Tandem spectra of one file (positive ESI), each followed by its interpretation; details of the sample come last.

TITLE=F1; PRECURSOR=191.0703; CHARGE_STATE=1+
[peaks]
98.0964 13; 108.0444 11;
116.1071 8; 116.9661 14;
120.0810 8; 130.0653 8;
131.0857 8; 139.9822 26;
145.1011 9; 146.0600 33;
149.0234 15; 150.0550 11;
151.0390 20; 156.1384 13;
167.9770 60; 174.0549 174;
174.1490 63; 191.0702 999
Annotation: Best ion formula, uncertain: C11H11O3+. A better scan would help confirm this. Observed at 0.7 min.

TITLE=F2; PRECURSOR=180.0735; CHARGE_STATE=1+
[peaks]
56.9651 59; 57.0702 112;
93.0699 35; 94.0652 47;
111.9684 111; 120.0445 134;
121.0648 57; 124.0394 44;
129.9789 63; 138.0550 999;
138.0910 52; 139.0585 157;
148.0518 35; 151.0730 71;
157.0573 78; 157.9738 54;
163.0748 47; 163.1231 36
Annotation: Best ion formula, uncertain: C10H11O3+. The selected precursor is its M+1 isotope peak. Observed at 0.7 min.

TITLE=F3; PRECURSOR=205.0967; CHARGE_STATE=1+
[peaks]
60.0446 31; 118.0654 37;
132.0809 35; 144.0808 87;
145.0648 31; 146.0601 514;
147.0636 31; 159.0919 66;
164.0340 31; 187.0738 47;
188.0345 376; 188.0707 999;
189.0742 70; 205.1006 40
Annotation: [M+H]+ of C11H12N2O2, probably Tryptophan, NC(Cc1c[nH]c2ccccc12)C(=O)O. Likely class: Indoles and derivatives. Estimated probability 0.86. Observed at 0.8 min.
Structure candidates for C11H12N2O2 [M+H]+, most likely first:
  0.86 Tryptophan, NC(Cc1c[nH]c2ccccc12)C(=O)O
  0.14 something else
Assigned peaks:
  144.0808 C10H10N+ loss of CH3NO2
  146.0601 C9H8NO+ loss of C2H5NO
  159.0919 C10H11N2+ tryptophan immonium
  188.0707 C11H10NO2+ loss of NH3

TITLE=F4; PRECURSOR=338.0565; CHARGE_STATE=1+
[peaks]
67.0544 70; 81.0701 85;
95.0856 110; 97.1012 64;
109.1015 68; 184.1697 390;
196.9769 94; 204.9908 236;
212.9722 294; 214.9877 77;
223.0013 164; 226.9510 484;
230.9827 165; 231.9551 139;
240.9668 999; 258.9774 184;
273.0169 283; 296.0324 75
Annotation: Likely iron adduct ion: FeC13H18N2O5+. Estimated probability 0.65. Observed at 0.7 min.

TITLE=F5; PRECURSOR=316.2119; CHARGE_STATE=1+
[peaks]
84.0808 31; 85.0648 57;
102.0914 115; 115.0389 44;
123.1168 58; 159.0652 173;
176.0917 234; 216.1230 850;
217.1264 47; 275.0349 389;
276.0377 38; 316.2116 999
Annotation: Tentatively COC(=O)CCC(=O)OCCN1C(C)(C)CC(O)CC1(C)C (C16H29NO5, [M+H]+). Estimated probability 0.63. Observed at 0.9 min.
Structure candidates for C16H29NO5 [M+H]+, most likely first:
  0.63 COC(=O)CCC(=O)OCCN1C(C)(C)CC(O)CC1(C)C
  0.06 C=C(CC(=O)OC)OOCCN1C(C)(C)CC(O)CC1(C)C
  0.03 COC(=O)CCC(=O)OCCN1C(C)(C)CCC(O)C1(C)C
  0.28 something else
Assigned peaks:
  85.0648 C5H9O+
  102.0914 C5H12NO+
  115.0389 C5H7O3+
  123.1168 C9H15+ loss of C7H15NO5
  159.0652 C7H11O4+ loss of C9H19NO
  176.0917 C7H14NO4+ loss of C9H16O
  216.1230 C10H18NO4+ loss of C6H12O
  316.2116 C16H30NO5+ precursor

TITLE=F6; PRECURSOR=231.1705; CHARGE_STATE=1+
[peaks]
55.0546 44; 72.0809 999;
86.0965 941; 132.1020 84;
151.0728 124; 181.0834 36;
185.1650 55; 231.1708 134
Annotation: Likely formula C11H22N2O3 ([M+H]+, ion C11H23N2O3+). Likely class: Carboxylic acids and derivatives. Estimated probability 1.00. Observed at 0.8 min.
Structure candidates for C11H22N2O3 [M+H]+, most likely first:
  0.14 Valylleucine, CC(C)CC(NC(=O)C(N)C(C)C)C(=O)O
  0.06 ValylIsoleucine, CCC(C)C(NC(=O)C(N)C(C)C)C(=O)O
  0.80 something else
Assigned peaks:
  55.0546 C4H7+ loss of C7H16N2O3
  72.0809 C4H10N+ loss of C7H13NO3
  86.0965 C5H12N+ loss of C6H11NO3
  132.1020 C6H14NO2+ loss of C5H9NO
  185.1650 C10H21N2O+ loss of CH2O2
  231.1708 C11H23N2O3+ precursor

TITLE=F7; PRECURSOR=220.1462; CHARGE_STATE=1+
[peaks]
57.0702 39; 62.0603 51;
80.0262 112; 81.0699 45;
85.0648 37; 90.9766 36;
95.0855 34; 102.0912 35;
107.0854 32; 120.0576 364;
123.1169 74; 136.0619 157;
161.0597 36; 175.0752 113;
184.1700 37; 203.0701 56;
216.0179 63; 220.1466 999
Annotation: Likely formula C11H22ClNO ([M+H]+, ion C11H23ClNO+). Estimated probability 0.80. Observed at 0.8 min.
Structure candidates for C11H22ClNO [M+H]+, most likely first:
  0.21 CC1(C)CC(O)CC(C)(C)N1CCCl (in silico)
  0.79 something else
Assigned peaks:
  57.0702 C4H9+ loss of C7H14ClNO
  62.0603 C2H8NO+ loss of C9H15Cl
  80.0262 C2H7ClN+ loss of C9H16O
  81.0699 C6H9+ loss of C5H14ClNO
  85.0648 C5H9O+ loss of C6H14ClN
  95.0855 C7H11+ loss of C4H12ClNO
  102.0912 C5H12NO+ loss of C6H11Cl
  107.0854 C8H11+ loss of C3H12ClNO
  120.0576 C5H11ClN+ loss of C6H12O
  123.1169 C9H15+ loss of C2H8ClNO
  184.1700 C11H22NO+ loss of HCl
  220.1466 C11H23ClNO+ precursor

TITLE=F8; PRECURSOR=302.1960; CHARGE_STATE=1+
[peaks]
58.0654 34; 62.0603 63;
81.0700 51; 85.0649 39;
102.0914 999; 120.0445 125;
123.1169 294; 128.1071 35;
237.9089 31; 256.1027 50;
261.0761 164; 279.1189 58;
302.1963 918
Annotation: Tentatively CC1(C)CC(OC(=O)CCC(=O)O)CC(C)(C)N1CCO (C15H27NO5, [M+H]+). Estimated probability 0.62. Observed at 0.8 min.
Structure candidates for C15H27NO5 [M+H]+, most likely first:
  0.62 CC1(C)CC(OC(=O)CCC(=O)O)CC(C)(C)N1CCO
  0.05 CC1(C)CC(O)CC(C)(C)N1CCOC(=O)CCC(=O)O
  0.04 CCON1C(C)(C)CC(OC(=O)CCC(=O)O)CC1(C)C
  0.03 CC(O)N1C(C)(C)CC(OC(=O)CCC(=O)O)CC1(C)C
  0.26 something else
Assigned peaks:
  62.0603 C2H8NO+
  81.0700 C6H9+
  102.0914 C5H12NO+
  120.0445 C7H6NO+ loss of C8H22O4
  123.1169 C9H15+ loss of C6H13NO5
  302.1963 C15H28NO5+ precursor

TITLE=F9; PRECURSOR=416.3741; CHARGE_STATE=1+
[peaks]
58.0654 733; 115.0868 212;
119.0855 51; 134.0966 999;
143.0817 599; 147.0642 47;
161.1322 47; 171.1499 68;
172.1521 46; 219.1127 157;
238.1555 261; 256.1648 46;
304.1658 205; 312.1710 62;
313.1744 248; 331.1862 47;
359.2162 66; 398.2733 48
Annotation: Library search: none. No confident formula. By mass alone: 171.1499 C9H19N2O+, 143.0817 C6H11N2O2+, 134.0966 C9H12N+, 119.0855 C9H11+, 115.0868 C5H11N2O+, 58.0654 C3H8N+. Observed at 0.8 min.

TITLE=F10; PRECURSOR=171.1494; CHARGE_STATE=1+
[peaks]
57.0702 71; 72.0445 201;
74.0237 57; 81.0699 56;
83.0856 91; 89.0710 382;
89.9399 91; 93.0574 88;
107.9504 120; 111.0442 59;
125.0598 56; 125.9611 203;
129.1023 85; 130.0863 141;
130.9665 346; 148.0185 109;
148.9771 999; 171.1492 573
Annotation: Best ion formula, uncertain: C9H19N2O+. Some main peaks are unassigned, so the spectrum may be mixed. Observed at 0.8 min.

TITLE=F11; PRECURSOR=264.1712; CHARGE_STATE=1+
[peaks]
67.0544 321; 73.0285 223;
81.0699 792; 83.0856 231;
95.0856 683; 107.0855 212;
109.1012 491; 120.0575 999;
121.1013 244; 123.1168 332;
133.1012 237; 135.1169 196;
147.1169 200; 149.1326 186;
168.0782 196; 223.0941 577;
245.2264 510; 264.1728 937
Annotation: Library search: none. Formula candidates: C12H27NO3P+ (score 0.14, explains 87%). By mass alone: 149.1326 C11H17+, 147.1169 C11H15+, 135.1169 C10H15+, 133.1012 C10H13+, 123.1168 C9H15+, 121.1013 C9H13+, 109.1012 C8H13+, 107.0855 C8H11+, 95.0856 C7H11+, 83.0856 C6H11+, 81.0699 C6H9+, 73.0285 C3H5O2+, 67.0544 C5H7+. Observed at 0.7 min.

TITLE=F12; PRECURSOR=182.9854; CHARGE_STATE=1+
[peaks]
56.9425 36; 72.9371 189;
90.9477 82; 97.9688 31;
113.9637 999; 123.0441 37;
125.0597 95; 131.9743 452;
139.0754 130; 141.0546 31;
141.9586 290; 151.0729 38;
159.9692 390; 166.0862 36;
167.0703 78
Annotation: Reads as inorganic or metal-containing ion. Estimated probability 0.80. Observed at 0.8 min.

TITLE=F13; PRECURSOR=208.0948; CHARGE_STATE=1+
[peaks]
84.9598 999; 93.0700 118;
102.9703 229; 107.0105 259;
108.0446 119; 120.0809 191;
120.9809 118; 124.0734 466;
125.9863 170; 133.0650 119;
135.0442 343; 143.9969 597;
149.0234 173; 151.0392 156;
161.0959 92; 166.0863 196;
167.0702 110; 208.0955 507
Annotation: Best ion formula, uncertain: C9H15NNaO3+. This ion alone may not settle the call. Observed at 0.7 min.

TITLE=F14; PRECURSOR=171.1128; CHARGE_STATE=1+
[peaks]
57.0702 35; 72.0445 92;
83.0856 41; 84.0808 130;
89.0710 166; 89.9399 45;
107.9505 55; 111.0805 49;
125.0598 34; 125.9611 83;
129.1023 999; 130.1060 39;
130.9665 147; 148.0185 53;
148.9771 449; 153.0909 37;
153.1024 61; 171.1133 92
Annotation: Likely formula C8H14N2O2 ([M+H]+, ion C8H15N2O2+). Estimated probability 0.81. Observed at 0.7 min.
Assigned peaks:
  72.0445 C3H6NO+ loss of C5H9NO
  83.0856 C6H11+ loss of C2H4N2O2
  84.0808 C5H10N+ loss of C3H5NO2
  89.0710 C3H9N2O+ loss of C5H6O
  111.0805 C7H11O+ loss of CH4N2O
  129.1023 C6H13N2O+ loss of C2H2O
  153.1024 C8H13N2O+ loss of H2O
  171.1133 C8H15N2O2+ precursor

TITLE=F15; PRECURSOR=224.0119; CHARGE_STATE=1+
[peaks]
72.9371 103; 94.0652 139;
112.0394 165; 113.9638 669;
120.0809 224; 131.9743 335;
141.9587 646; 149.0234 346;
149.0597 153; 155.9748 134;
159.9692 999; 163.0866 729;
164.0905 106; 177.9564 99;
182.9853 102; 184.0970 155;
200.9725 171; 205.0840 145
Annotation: Likely iron adduct ion: FeC7H10N3O2+. Estimated probability 0.88. Observed at 0.6 min.

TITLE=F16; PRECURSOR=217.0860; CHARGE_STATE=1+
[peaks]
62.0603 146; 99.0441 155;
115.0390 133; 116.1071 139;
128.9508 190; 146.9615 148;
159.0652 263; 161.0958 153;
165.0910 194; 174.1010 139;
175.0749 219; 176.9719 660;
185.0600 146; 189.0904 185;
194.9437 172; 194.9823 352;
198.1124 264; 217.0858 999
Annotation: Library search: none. No confident formula. Precursor loses CO to 189.0904, CH4O to 185.0600, C2H2O to 175.0749. By mass alone: 99.0441 C5H7O2+, 62.0603 C2H8NO+. Observed at 0.8 min.

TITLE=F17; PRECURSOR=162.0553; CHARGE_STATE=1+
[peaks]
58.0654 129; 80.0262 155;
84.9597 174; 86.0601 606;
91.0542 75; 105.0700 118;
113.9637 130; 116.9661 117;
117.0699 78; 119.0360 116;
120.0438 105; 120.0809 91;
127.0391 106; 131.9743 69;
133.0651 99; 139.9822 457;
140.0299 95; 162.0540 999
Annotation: Best ion formula, uncertain: C9H8NO2+. Observed at 0.7 min.

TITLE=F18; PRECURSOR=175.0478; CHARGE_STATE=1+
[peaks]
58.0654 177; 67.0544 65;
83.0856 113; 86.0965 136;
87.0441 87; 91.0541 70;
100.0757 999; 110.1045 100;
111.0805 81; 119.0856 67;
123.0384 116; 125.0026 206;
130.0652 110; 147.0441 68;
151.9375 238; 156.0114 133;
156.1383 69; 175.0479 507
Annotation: The ion is C7H8N2NaO2+. This ion alone may not settle the call. Some main peaks are unassigned, so the spectrum may be mixed. Observed at 0.7 min.

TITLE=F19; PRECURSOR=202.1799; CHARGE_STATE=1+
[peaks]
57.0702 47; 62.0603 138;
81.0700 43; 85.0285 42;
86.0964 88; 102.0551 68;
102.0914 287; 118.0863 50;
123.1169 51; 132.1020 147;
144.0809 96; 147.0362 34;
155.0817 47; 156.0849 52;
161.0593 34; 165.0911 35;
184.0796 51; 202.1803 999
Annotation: Likely formula C11H23NO2 ([M+H]+, ion C11H24NO2+). Estimated probability 0.78. Observed at 0.7 min.
Assigned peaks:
  57.0702 C4H9+ loss of C7H15NO2
  62.0603 C2H8NO+ loss of C9H16O
  81.0700 C6H9+ loss of C5H15NO2
  85.0285 C4H5O2+ loss of C7H19N
  86.0964 C5H12N+ loss of C6H12O2
  102.0551 C4H8NO2+ loss of C7H16
  102.0914 C5H12NO+ loss of C6H12O
  118.0863 C5H12NO2+ loss of C6H12
  123.1169 C9H15+ loss of C2H9NO2
  132.1020 C6H14NO2+ loss of C5H10
  202.1803 C11H24NO2+ precursor

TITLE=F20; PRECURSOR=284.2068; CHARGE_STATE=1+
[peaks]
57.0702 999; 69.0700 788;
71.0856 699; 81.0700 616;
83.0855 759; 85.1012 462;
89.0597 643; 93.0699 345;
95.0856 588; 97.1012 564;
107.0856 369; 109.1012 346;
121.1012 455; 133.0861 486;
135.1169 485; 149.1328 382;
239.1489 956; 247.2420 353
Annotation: Likely formula C12H26O6 ([M+NH4]+, ion C12H30NO6+). Estimated probability 0.84. Observed at 0.8 min.
Structure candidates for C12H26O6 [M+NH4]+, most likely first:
  0.10 3,6,9,12,15-Pentaoxaheptadecan-1-ol, CCOCCOCCOCCOCCOCCO
  0.90 something else
Assigned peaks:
  57.0702 C4H9+
  69.0700 C5H9+
  71.0856 C5H11+
  81.0700 C6H9+
  83.0855 C6H11+
  85.1012 C6H13+ loss of C6H17NO6
  89.0597 C4H9O2+ loss of C8H21NO4
  93.0699 C7H9+ loss of C5H21NO6
  95.0856 C7H11+ loss of C5H19NO6
  97.1012 C7H13+ loss of C5H17NO6
  107.0856 C8H11+ loss of C4H19NO6
  109.1012 C8H13+ loss of C4H17NO6
  121.1012 C9H13+ loss of C3H17NO6
  133.0861 C6H13O3+ loss of C6H17NO3
  135.1169 C10H15+ loss of C2H15NO6
  149.1328 C11H17+ loss of CH13NO6
  239.1489 C10H23O6+ loss of C2H7N

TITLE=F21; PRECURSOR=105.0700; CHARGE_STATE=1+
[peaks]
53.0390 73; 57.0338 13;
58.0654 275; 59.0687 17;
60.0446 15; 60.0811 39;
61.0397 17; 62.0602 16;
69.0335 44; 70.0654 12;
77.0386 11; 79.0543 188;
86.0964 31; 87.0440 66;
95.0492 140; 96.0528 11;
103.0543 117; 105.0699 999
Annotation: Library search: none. No confident formula. By mass alone: 103.0543 C8H7+, 79.0543 C6H7+, 53.0390 C4H5+. Observed at 0.8 min.

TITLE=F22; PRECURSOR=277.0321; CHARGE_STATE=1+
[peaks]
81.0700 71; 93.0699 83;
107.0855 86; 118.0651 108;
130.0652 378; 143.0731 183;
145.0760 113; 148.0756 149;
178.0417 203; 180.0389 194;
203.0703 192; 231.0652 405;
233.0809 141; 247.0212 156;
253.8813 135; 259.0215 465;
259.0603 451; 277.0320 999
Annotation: Best ion formula, uncertain: C11H13Cl2N2O2+. The selected precursor is its M+2 isotope peak. Observed at 0.7 min.

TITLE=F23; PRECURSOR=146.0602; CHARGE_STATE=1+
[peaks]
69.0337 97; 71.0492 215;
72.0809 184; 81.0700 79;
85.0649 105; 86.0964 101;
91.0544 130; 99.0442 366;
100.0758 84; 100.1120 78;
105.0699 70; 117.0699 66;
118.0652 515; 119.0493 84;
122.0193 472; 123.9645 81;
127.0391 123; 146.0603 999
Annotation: Best ion formula, uncertain: C9H8NO+. Observed at 0.8 min.

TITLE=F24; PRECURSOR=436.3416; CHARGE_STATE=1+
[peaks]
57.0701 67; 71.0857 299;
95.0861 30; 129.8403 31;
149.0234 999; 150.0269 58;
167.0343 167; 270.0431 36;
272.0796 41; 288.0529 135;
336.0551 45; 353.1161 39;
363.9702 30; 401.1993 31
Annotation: The ion is C26H46NO4+. Likely class: Benzene and substituted derivatives. A better scan would help confirm this. Estimated probability 0.96. Observed at 0.6 min.
Structure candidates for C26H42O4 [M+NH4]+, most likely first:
  0.12 Dinonyl phthalate, CCCCCCCCCOC(=O)c1ccccc1C(=O)OCCCCCCCCC
  0.05 Octyl decyl phthalate, CCCCCCCCCCOC(=O)c1ccccc1C(=O)OCCCCCCCC
  0.05 2-(6-ethylhexadecan-7-yloxycarbonyl)benzoic acid, CCCCCCCCCC(OC(=O)c1ccccc1C(=O)O)C(CC)CCCCC
  0.04 2-octadecoxycarbonylbenzoic acid, CCCCCCCCCCCCCCCCCCOC(=O)c1ccccc1C(=O)O
  0.04 2-(5-ethylhexadecan-6-yloxycarbonyl)benzoic acid, CCCCCCCCCCC(OC(=O)c1ccccc1C(=O)O)C(CC)CCCC
  0.70 something else
Assigned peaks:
  57.0701 C4H9+
  71.0857 C5H11+
  149.0234 C8H5O3+
  167.0343 C8H7O4+

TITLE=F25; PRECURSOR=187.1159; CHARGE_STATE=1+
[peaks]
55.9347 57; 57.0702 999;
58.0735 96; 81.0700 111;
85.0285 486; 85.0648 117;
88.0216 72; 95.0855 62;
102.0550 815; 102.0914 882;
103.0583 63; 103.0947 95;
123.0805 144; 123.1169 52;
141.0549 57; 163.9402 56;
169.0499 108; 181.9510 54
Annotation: Likely formula C9H15NO3 ([M+H]+, ion C9H16NO3+). The selected precursor is its M+1 isotope peak. Estimated probability 0.76. Observed at 0.7 min.

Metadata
Species named by the depositors: Alternaria
Instrument: Q Exactive
Preparation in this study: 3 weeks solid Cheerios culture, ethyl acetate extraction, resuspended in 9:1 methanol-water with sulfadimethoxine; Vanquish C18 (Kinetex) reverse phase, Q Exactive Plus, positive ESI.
Material: fungal culture extract
Time: 3 weeks
Method: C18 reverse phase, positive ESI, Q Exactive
Extract: ethyl acetate
Title: Chemical and Genetic Fungal Diversity
